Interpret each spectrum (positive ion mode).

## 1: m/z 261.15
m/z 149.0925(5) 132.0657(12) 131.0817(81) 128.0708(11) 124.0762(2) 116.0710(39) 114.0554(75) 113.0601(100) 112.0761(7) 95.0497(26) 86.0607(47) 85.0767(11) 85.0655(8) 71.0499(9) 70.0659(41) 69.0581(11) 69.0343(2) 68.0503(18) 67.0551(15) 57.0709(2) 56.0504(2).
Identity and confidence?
Low-mass fragments fit 113.0601 C6H9O2+, 95.0497 C6H7O+, 86.0607 C4H8NO+, 85.0767 C4H9N2+, 85.0655 C5H9O+, 71.0499 C4H7O+, 70.0659 C4H8N+, 68.0503 C4H6N+. Possible markers: 70.0659 (proline immonium). Formula: undetermined. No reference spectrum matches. Retention time: 78 s.

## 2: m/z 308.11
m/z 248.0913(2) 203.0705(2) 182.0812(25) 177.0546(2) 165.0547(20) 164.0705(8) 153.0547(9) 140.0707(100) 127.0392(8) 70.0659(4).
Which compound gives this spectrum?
Low-mass fragments fit 140.0707 C7H10NO2+, 127.0392 C6H7O3+. Formula: undetermined. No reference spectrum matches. Retention time: 73 s.

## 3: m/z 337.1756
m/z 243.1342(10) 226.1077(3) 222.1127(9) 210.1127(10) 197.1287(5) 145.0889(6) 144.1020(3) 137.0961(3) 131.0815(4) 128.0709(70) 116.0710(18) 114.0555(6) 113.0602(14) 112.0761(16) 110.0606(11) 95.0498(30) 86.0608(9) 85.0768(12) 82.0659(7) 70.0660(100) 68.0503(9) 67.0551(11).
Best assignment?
Low-mass fragments fit 128.0709 C6H10NO2+, 116.0710 C5H10NO2+, 113.0602 C6H9O2+, 112.0761 C6H10NO+, 110.0606 C6H8NO+, 95.0498 C6H7O+, 86.0608 C4H8NO+, 85.0768 C4H9N2+. Formula: undetermined. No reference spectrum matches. Retention time: 79 s.

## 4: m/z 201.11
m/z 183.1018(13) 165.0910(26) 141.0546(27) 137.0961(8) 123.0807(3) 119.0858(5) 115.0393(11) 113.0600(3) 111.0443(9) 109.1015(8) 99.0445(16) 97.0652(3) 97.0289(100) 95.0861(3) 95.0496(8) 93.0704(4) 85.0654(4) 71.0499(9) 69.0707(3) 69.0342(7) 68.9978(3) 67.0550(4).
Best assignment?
Formula: undetermined. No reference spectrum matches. Retention time: 77 s.

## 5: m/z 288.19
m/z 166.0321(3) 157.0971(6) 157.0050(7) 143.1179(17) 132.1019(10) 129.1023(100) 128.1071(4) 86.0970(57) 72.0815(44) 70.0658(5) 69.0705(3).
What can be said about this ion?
Low-mass fragments fit 129.1023 C6H13N2O+, 86.0970 C5H12N+, 72.0815 C4H10N+, 70.0658 C4H8N+. Possible markers: 86.0970 (leucine or isoleucine immonium). Formula: undetermined. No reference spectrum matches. Retention time: 75 s.

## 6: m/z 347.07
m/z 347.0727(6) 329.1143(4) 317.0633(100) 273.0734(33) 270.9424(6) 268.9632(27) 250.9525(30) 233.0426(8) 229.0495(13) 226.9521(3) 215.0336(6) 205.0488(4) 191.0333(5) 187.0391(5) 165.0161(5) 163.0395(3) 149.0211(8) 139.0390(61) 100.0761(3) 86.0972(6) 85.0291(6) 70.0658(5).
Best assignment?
Low-mass fragments fit 139.0390 C7H7O3+, 86.0972 C5H12N+, 85.0291 C4H5O2+, 70.0658 C4H8N+. Formula: undetermined. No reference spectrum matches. Retention time: 72 s.

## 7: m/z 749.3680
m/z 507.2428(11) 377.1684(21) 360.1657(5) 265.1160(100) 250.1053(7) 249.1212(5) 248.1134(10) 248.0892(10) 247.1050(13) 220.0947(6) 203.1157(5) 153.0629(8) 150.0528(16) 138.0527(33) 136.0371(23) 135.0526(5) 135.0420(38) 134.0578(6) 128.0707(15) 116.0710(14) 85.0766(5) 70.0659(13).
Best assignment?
Low-mass fragments fit 128.0707 C6H10NO2+, 116.0710 C5H10NO2+, 70.0659 C4H8N+. Formula: undetermined. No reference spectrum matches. Retention time: 79 s.

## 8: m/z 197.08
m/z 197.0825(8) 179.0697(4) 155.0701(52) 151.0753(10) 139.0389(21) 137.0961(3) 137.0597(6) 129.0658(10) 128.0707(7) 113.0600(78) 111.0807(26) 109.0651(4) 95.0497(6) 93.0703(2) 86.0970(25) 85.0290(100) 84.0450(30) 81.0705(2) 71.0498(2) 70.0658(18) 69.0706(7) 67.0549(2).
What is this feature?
Low-mass fragments fit 129.0658 C5H9N2O2+, 128.0707 C6H10NO2+, 113.0600 C6H9O2+, 111.0807 C7H11O+, 95.0497 C6H7O+, 85.0290 C4H5O2+, 69.0706 C5H9+. Formula: undetermined. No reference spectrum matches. Retention time: 75 s.

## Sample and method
Organism: Penicillium sp.
Acquired on: Q-Exactive Plus
Preparation in this study: Q-Exactive Plus, data-dependent MS2, positive mode.
Study design: Penicillium sp. was grown on potato dextrose broth that had been depleted by solid-phase extraction, over successive generations. The design probes how depleted medium affects metabolite production.
Sample: medium: potato dextrose broth, SPE-depleted; method: Q-Exactive Plus, ddMS2, positive mode
Data set: Penicillium sp SPE DepletedMedia
Accession: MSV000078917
